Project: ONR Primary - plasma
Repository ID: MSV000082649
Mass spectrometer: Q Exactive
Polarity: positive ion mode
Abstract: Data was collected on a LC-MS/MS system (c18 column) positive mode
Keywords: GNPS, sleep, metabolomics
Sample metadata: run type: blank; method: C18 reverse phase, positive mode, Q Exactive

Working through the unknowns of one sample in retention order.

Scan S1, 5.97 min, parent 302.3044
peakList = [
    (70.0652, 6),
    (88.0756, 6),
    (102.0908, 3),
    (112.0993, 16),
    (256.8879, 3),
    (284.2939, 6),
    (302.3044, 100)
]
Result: Tentative composition C18H40NO2+.
Assigned peaks: 302.3044 = precursor | 284.2939 = C18H38NO+ (loss of H2O) | 102.0908 = C5H12NO+ | 88.0756 = C4H10NO+ | 70.0652 = C4H8N+
Ranked candidates: 0.30 stearic acid, CCCCCCCCCCCCCCCCCC(=O)O as [M+NH4]+ | 0.05 2,2'-(Tetradecylimino)diethanol, CCCCCCCCCCCCCCN(CCO)CCO as [M+H]+ | 0.65 none of these

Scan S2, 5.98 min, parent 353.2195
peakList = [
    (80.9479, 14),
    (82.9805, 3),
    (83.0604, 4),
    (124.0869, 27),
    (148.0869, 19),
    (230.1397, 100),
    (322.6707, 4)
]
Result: Unknown.

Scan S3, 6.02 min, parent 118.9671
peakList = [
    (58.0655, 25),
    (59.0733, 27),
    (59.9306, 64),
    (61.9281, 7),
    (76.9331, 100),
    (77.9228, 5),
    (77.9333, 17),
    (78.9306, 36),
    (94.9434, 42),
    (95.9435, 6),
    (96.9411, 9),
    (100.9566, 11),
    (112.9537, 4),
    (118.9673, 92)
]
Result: Reads as inorganic or metal-containing ion.
